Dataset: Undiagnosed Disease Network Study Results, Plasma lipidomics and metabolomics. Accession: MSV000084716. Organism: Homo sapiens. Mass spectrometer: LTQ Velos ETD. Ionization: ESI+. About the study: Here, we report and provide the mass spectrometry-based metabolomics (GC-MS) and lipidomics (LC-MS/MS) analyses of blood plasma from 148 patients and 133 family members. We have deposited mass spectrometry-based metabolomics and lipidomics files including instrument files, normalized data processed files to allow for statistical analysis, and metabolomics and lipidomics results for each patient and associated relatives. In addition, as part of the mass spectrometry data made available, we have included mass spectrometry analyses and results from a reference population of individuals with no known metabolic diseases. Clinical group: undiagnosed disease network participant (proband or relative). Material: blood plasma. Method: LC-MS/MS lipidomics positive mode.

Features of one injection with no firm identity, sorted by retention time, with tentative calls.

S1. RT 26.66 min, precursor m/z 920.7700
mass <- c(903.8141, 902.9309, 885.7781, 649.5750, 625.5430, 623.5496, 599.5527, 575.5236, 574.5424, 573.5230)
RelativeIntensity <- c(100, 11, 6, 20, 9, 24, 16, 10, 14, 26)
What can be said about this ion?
Tentative composition C59H102NO6+. Some main peaks are unassigned, so the spectrum may be mixed.

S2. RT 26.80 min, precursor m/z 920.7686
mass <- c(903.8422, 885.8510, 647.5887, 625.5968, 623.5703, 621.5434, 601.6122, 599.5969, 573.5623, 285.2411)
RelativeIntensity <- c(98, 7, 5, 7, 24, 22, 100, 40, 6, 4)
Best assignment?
Tentative composition C59H102NO6+.

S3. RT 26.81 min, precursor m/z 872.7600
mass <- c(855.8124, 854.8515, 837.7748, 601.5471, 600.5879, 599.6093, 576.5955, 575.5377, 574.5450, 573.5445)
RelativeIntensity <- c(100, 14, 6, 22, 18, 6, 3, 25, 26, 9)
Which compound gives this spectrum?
Tentative composition C55H100NO6+. The selected precursor is its M+2 isotope peak.

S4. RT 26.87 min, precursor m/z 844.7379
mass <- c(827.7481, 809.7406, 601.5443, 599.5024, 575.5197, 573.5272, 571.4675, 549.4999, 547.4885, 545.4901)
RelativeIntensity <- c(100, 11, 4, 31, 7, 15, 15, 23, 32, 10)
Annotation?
The ion is C53H98NO6+. A better scan would help confirm this.

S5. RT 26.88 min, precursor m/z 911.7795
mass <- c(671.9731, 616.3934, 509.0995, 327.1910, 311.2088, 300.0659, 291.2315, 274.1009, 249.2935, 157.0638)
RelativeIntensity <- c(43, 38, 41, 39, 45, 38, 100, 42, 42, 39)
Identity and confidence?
Tentative composition C57H103N2O6+. Another ion of the same compound would help confirm this.

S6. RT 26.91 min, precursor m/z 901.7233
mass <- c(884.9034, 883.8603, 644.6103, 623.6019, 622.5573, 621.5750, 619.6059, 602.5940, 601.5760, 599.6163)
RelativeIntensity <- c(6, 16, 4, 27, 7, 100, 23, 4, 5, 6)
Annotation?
The ion is C57H98NaO6+. A better scan would help confirm this.

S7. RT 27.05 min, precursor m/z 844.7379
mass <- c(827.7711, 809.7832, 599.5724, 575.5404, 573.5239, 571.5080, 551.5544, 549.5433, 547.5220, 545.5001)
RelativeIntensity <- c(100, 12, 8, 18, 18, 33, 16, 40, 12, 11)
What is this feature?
Tentative composition C53H98NO6+.

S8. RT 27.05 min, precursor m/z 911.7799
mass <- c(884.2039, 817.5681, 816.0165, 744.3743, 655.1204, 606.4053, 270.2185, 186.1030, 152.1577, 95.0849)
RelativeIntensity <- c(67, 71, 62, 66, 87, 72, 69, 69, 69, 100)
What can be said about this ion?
Tentative composition C57H103N2O6+. Another ion of the same compound would help confirm this.
